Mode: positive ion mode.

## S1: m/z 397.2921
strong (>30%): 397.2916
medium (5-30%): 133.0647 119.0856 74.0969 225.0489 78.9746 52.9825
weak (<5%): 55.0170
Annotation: Small ions: 133.0647 C9H9O+, 119.0856 C9H11+, 74.0969 C4H12N+. Retention 329 s.

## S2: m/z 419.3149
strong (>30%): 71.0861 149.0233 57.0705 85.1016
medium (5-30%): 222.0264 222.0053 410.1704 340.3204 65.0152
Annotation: C26H43O4+; most likely C26H42O4 as [M+H]+. No structure assigned. Likely class: Benzene and substituted derivatives. Estimated probability 0.96. Retention 329 s.
Chance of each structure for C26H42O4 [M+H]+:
  30% Diisononyl phthalate, CC(C)CCCCCCOC(=O)c1ccccc1C(=O)OCCCCCCC(C)C
  5% Bis(3,5,5-trimethylhexyl) phthalate, CC(CCOC(=O)c1ccccc1C(=O)OCCC(C)CC(C)(C)C)CC(C)(C)C
  3% bis(2,4-dimethylheptyl) benzene-1,2-dicarboxylate, CCCC(C)CC(C)COC(=O)c1ccccc1C(=O)OCC(C)CC(C)CCC
  62% none of these
Peak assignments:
  149.0233: C8H5O3+
  85.1016: C6H13+
  71.0861: C5H11+
  57.0705: C4H9+

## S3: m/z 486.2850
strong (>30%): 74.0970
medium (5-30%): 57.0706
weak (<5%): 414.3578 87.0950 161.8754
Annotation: Small ions: 74.0970 C4H12N+. Formula candidates: C28H40NO6+ 0.23. Retention 330 s.

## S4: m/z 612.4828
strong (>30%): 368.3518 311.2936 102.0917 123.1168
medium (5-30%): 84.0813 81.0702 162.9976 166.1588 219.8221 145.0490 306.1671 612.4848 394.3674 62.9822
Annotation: Tentative composition C35H66NO7+. Estimated probability 0.62. Retention 331 s.
Chance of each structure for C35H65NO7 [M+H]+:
  20% CCCCCCCCCCCCCCCCCC(=O)OCCN1C(C)(C)CC(OC(=O)CCC(=O)OCCO)CC1(C)C (in silico)
  80% none of these
Peak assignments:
  612.4848: C35H66NO7+ precursor
  394.3674: C25H48NO2+
  368.3518: C23H46NO2+
  166.1588: C11H20N+
  145.0490: C6H9O4+
  123.1168: C9H15+
  102.0917: C5H12NO+
  84.0813: C5H10N+
  81.0702: C6H9+

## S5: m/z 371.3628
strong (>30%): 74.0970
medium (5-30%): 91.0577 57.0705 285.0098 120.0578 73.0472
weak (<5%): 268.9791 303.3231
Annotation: Tentative composition C22H47N2O2+. Estimated probability 0.78. Retention 332 s.
Peak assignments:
  74.0970: C4H12N+
  57.0705: C4H9+

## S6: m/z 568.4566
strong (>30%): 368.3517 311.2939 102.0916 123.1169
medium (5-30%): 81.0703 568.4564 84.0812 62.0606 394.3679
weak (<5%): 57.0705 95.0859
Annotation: C33H62NO6+; most likely C33H61NO6 as [M+H]+. No structure assigned. Retention 332 s.

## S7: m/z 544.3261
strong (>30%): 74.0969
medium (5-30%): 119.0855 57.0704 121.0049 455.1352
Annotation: Formula candidates: C31H46NO7+ 0.69. Under C31H46NO7+: fragments: 119.0855 C9H11+, 74.0969 C4H12N+, 57.0704 C4H9+. Retention 332 s.

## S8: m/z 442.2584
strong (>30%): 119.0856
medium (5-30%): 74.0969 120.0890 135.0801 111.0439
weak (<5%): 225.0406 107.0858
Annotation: Formula candidates: C26H36NO5+ 0.82. Under C26H36NO5+: assigned ions: 135.0801 C9H11O+, 119.0856 C9H11+, 111.0439 C6H7O2+, 107.0858 C8H11+, 74.0969 C4H12N+. Retention 333 s.

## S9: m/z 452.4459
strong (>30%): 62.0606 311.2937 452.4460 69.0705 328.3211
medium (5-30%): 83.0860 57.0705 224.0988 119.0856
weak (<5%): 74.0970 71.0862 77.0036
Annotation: [M+H]+ of C29H57NO2; a weak lead is 2-(2,2,6,6-tetramethylpiperidin-1-yl)ethyl octadecanoate, CCCCCCCCCCCCCCCCCC(=O)OCCN1C(C)(C)CCCC1(C)C or something close to it. Likely class: Fatty Acyls. Estimated probability 0.56. Retention 335 s.
Chance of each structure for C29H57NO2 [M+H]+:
  56% 2-(2,2,6,6-tetramethylpiperidin-1-yl)ethyl octadecanoate, CCCCCCCCCCCCCCCCCC(=O)OCCN1C(C)(C)CCCC1(C)C
  44% none of these
Peak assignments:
  452.4460: C29H58NO2+ precursor
  328.3211: C20H42NO2+
  119.0856: C9H11+
  83.0860: C6H11+
  74.0970: C4H12N+
  71.0862: C5H11+
  69.0705: C5H9+
  62.0606: C2H8NO+
  57.0705: C4H9+

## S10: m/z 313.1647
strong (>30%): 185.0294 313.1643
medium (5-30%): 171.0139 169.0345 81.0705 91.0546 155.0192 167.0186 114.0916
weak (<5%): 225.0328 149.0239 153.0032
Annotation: Small ions: 114.0916 C6H12NO+, 91.0546 C7H7+, 81.0705 C6H9+. Retention 336 s.

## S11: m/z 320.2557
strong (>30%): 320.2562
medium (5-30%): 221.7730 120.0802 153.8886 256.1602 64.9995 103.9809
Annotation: Composition C18H35NNaO2+; not identified further. This ion alone may not settle the call. Retention 336 s.

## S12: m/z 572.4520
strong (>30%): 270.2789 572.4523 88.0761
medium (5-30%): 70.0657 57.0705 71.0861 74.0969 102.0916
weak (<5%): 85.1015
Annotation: Tentative composition C32H62NO7+. This ion alone may not settle the call. Estimated probability 0.70. Retention 337 s.
Peak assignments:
  572.4523: C32H62NO7+ precursor
  270.2789: C17H36NO+
  102.0916: C5H12NO+
  88.0761: C4H10NO+
  85.1015: C6H13+
  74.0969: C4H12N+
  71.0861: C5H11+
  70.0657: C4H8N+
  57.0705: C4H9+

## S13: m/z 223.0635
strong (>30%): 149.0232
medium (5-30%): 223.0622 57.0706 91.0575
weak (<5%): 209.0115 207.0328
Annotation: Probably not a sample metabolite as such: calcium adduct ion, CaC10H15O3+. Estimated probability 0.57. Retention 337 s.

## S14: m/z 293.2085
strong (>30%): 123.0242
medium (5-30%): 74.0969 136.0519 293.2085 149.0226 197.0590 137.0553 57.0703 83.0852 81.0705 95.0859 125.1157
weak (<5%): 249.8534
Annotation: Small ions: 95.0859 C7H11+, 83.0852 C6H11+, 81.0705 C6H9+, 74.0969 C4H12N+, 57.0703 C4H9+. Retention 338 s.

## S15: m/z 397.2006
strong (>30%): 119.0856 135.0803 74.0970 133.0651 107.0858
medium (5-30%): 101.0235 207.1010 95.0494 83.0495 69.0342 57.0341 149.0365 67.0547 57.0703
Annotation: C24H29O5+; most likely C24H28O5 as [M+H]+. No structure assigned. Estimated probability 0.72. Retention 340 s.
Peak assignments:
  207.1010: C12H15O3+
  135.0803: C9H11O+
  133.0651: C9H9O+
  119.0856: C9H11+
  107.0858: C8H11+
  101.0235: C4H5O3+
  95.0494: C6H7O+
  83.0495: C5H7O+
  69.0342: C4H5O+
  67.0547: C5H7+
  57.0703: C4H9+
  57.0341: C3H5O+

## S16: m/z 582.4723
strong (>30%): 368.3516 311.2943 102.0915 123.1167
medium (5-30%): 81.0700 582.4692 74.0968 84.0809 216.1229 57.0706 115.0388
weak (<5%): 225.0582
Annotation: Composition C34H64NO6+; not identified further. Estimated probability 0.93. Retention 341 s.
Peak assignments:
  582.4692: C34H64NO6+ precursor
  311.2943: C20H39O2+
  216.1229: C10H18NO4+
  123.1167: C9H15+
  115.0388: C5H7O3+
  102.0915: C5H12NO+
  84.0809: C5H10N+
  81.0700: C6H9+
  74.0968: C4H12N+
  57.0706: C4H9+

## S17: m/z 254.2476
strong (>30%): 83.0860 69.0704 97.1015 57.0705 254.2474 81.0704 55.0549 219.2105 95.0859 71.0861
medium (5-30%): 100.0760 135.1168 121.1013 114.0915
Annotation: C16H32NO+; most likely C16H31NO as [M+H]+. No structure assigned. Estimated probability 0.75. Retention 342 s.
Peak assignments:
  254.2474: C16H32NO+ precursor
  219.2105: C16H27+ loss of H2O + NH3
  135.1168: C10H15+
  121.1013: C9H13+
  114.0915: C6H12NO+
  100.0760: C5H10NO+
  97.1015: C7H13+
  95.0859: C7H11+
  83.0860: C6H11+
  81.0704: C6H9+
  71.0861: C5H11+
  69.0704: C5H9+
  57.0705: C4H9+
  55.0549: C4H7+

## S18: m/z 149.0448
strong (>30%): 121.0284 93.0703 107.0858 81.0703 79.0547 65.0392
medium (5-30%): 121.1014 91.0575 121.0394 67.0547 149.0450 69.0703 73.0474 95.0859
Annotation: Small ions: 121.0394 C6H5N2O+, 79.0547 C6H7+. Retention 342 s.

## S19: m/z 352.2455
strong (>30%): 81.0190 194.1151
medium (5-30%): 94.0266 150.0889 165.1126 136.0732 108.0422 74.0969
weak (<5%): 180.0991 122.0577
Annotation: C18H35NNaO4+; most likely C18H35NO4 as [M+Na]+. No structure assigned. Estimated probability 0.77. Retention 344 s.
Chance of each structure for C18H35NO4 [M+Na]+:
  19% CCCCCCCCC1OOC(CCCCCCCC(N)=O)O1 (in silico)
  81% none of these
Peak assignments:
  194.1151: C9H17NNaO2+
  180.0991: C8H15NNaO2+
  165.1126: C7H17O4+
  150.0889: C7H13NNaO+
  136.0732: C6H11NNaO+
  122.0577: C5H9NNaO+
  108.0422: C4H7NNaO+
  94.0266: C3H5NNaO+
  81.0190: CH5O4+
  74.0969: C4H12N+

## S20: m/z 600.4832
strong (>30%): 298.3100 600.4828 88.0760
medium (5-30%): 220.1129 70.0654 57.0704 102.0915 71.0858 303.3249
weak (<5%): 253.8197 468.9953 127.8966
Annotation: Tentative composition C34H66NO7+. This ion alone may not settle the call. Estimated probability 0.87. Retention 345 s.
Peak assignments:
  600.4828: C34H66NO7+ precursor
  298.3100: C19H40NO+
  220.1129: C16H14N+
  102.0915: C5H12NO+
  88.0760: C4H10NO+
  71.0858: C5H11+
  70.0654: C4H8N+
  57.0704: C4H9+

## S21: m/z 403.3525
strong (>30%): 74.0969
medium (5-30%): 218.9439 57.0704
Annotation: Formula candidates: C22H47N2O4+ 0.62. Under C22H47N2O4+: assigned ions: 74.0969 C4H12N+, 57.0704 C4H9+. Retention 346 s.

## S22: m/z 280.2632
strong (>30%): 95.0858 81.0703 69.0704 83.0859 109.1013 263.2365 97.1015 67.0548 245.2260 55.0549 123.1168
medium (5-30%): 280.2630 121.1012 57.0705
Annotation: Tentatively the lipid FA 18:2 amide (C18H33NO, [M+H]+). Estimated probability 0.66. Retention 347 s.
Peak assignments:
  280.2630: C18H34NO+ precursor
  263.2365: C18H31O+ loss of NH3
  245.2260: C18H29+ loss of H2O + NH3
  123.1168: C9H15+
  121.1012: C9H13+
  109.1013: C8H13+
  97.1015: C7H13+
  95.0858: C7H11+
  83.0859: C6H11+
  81.0703: C6H9+
  69.0704: C5H9+
  67.0548: C5H7+
  57.0705: C4H9+
  55.0549: C4H7+

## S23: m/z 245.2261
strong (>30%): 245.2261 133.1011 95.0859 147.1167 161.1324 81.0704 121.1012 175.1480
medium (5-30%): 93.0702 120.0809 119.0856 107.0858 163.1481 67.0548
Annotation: Small ions: 163.1481 C12H19+, 161.1324 C12H17+, 147.1167 C11H15+, 133.1011 C10H13+, 121.1012 C9H13+, 119.0856 C9H11+, 107.0858 C8H11+, 95.0859 C7H11+, 93.0702 C7H9+, 81.0704 C6H9+. Retention 347 s.

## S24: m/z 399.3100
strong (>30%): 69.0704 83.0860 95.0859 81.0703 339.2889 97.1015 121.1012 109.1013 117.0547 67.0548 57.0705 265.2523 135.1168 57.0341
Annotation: Tentative composition C23H43O5+. Retention 347 s.
Peak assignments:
  265.2523: C18H33O+
  135.1168: C10H15+
  121.1012: C9H13+
  117.0547: C5H9O3+
  109.1013: C8H13+
  97.1015: C7H13+
  95.0859: C7H11+
  83.0860: C6H11+
  81.0703: C6H9+
  69.0704: C5H9+
  67.0548: C5H7+
  57.0705: C4H9+
  57.0341: C3H5O+

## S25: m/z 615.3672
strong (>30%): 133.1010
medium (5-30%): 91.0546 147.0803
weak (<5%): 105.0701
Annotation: Formula candidates: C39H51O6+ 0.84. If right, neutral C39H50O6, [M+H]+. Under C39H51O6+: fragments: 147.0803 C10H11O+, 133.1010 C10H13+, 105.0701 C8H9+, 91.0546 C7H7+. Retention 348 s.

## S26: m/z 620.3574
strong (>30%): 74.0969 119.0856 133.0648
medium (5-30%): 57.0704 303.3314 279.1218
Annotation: Small ions: 133.0648 C9H9O+, 119.0856 C9H11+, 74.0969 C4H12N+, 57.0704 C4H9+. Retention 348 s.

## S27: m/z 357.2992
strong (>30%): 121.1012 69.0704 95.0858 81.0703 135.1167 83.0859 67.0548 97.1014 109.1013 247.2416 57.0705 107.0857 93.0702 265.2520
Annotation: Tentatively the lipid MG 18:1 (C21H40O4, [M+H]+). Estimated probability 0.51. Retention 349 s.
Peak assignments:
  247.2416: C18H31+
  135.1167: C10H15+
  121.1012: C9H13+
  109.1013: C8H13+
  107.0857: C8H11+
  97.1014: C7H13+
  95.0858: C7H11+
  93.0702: C7H9+
  83.0859: C6H11+
  81.0703: C6H9+
  69.0704: C5H9+
  67.0548: C5H7+
  57.0705: C4H9+

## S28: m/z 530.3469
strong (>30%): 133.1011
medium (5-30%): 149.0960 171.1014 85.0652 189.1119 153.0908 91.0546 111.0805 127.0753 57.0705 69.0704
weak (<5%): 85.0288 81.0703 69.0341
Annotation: C31H48NO6+; most likely C31H44O6 as [M+NH4]+. No structure assigned. Likely class: Benzene and substituted derivatives. Estimated probability 0.89. Retention 349 s.
Peak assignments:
  189.1119: C9H17O4+
  171.1014: C9H15O3+
  153.0908: C9H13O2+
  149.0960: C10H13O+
  133.1011: C10H13+
  127.0753: C7H11O2+
  111.0805: C7H11O+
  91.0546: C7H7+
  85.0652: C5H9O+
  85.0288: C4H5O2+
  81.0703: C6H9+
  69.0704: C5H9+
  69.0341: C4H5O+
  57.0705: C4H9+

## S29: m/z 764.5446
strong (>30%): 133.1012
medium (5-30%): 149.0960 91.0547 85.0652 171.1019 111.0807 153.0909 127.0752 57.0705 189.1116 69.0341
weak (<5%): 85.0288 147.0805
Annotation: Small ions: 171.1019 C9H15O3+, 149.0960 C10H13O+, 133.1012 C10H13+, 127.0752 C7H11O2+, 111.0807 C7H11O+, 91.0547 C7H7+, 85.0652 C5H9O+. Retention 350 s.

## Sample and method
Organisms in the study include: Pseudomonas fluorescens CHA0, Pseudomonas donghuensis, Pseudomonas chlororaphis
Acquired on: Q Exactive HF
Preparation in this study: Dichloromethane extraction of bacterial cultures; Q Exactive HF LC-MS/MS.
Extract: dichloromethane
Dataset: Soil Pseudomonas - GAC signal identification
